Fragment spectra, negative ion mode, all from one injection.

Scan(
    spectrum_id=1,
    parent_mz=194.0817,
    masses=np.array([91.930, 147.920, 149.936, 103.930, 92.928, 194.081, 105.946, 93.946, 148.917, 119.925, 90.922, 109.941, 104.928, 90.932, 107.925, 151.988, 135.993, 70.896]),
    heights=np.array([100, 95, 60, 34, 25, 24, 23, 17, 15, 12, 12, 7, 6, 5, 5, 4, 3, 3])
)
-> Reads as inorganic or metal-containing ion. Confidence 0.80. The spectrum may be mixed. It comes off at 8.9 min. Collision energy 21.5.

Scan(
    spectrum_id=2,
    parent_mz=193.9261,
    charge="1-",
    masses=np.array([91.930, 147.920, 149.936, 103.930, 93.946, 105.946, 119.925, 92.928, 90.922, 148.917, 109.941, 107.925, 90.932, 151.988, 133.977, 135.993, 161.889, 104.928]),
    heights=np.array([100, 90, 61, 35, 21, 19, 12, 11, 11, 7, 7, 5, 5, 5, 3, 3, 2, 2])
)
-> Reads as inorganic or metal-containing ion. Confidence 0.80. It comes off at 8.9 min. Collision energy 21.5.

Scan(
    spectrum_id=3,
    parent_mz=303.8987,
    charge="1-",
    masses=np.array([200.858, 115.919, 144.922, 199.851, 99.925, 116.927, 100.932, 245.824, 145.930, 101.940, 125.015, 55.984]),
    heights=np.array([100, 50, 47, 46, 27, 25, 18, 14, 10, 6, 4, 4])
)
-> Reads as inorganic or metal-containing ion. Confidence 0.80. It comes off at 8.9 min. Collision energy 21.5.

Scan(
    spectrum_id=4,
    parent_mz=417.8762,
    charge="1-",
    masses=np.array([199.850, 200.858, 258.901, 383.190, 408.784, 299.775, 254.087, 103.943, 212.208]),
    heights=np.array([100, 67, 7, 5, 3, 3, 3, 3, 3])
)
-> Reads as inorganic or metal-containing ion. Confidence 0.80. It comes off at 8.9 min. Collision energy 21.5.

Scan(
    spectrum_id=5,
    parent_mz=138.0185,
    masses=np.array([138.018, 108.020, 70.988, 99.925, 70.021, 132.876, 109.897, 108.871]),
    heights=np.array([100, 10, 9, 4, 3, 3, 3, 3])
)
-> Reads as inorganic or metal-containing ion. A better scan would help confirm this. Confidence 0.78. It comes off at 8.9 min. Collision energy 21.5.

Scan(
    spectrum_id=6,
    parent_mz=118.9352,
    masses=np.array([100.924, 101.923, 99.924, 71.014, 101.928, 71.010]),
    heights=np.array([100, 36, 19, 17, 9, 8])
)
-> Reads as inorganic or metal-containing ion. A better scan would help confirm this. Confidence 0.78. The spectrum may be mixed. It comes off at 8.9 min. Collision energy 21.5.

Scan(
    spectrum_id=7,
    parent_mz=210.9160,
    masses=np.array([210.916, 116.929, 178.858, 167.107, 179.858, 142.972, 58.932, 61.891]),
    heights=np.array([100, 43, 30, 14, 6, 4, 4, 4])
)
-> Reads as inorganic or metal-containing ion. Confidence 0.80. It comes off at 8.9 min. Collision energy 21.5.

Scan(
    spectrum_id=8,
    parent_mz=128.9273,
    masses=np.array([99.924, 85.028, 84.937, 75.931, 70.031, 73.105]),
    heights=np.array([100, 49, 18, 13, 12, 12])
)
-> Reads as inorganic or metal-containing ion. A better scan would help confirm this. Confidence 0.78. The spectrum may be mixed. It comes off at 8.9 min. Collision energy 21.5.

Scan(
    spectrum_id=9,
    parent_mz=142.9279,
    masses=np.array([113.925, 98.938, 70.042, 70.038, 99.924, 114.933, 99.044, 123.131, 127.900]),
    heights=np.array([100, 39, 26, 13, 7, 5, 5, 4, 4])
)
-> Reads as inorganic or metal-containing ion. Confidence 0.80. It comes off at 8.9 min. Collision energy 21.5.

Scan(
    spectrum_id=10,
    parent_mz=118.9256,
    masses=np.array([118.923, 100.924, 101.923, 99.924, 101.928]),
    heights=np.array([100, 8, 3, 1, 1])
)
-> Reads as inorganic or metal-containing ion. Confidence 0.80. The spectrum may be mixed. It comes off at 9.0 min. Collision energy 21.5.

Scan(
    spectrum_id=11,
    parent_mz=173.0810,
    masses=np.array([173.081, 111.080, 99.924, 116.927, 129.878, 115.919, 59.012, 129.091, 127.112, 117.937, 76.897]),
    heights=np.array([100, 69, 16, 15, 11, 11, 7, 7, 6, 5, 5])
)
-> Reads as inorganic or metal-containing ion. A better scan would help confirm this. Confidence 0.78. It comes off at 9.0 min. Collision energy 21.5.

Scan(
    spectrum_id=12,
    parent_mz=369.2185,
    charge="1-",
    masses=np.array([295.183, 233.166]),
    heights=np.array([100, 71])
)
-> Best ion formula, uncertain: C22H29N2O3-. It comes off at 9.0 min. Collision energy 21.5.

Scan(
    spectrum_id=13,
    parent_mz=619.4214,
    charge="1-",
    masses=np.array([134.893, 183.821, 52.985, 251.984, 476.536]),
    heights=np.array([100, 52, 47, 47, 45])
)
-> Best ion formula, uncertain: C36H59O8-. A better scan would help confirm this. Much of the strong signal is not assigned to this ion. It comes off at 9.0 min. Collision energy 21.5.

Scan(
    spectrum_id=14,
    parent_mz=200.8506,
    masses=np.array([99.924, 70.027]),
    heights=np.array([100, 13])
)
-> Reads as inorganic or metal-containing ion. A better scan would help confirm this. Confidence 0.78. The spectrum may be mixed. It comes off at 9.0 min. Collision energy 21.5.

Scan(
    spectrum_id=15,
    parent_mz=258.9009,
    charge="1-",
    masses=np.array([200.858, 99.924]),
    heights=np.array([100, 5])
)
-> Reads as inorganic or metal-containing ion. A better scan would help confirm this. Confidence 0.78. It comes off at 9.0 min. Collision energy 21.5.

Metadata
Organism or sample type: Solanum lycopersicum
MS platform: Thermo Q Exactive Plus Orbitrap
Extract: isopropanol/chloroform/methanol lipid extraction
Strain: Moneymaker
Method: C30 reversed phase, negative mode
Material: roots
Treatment: control (no waterlogging)
This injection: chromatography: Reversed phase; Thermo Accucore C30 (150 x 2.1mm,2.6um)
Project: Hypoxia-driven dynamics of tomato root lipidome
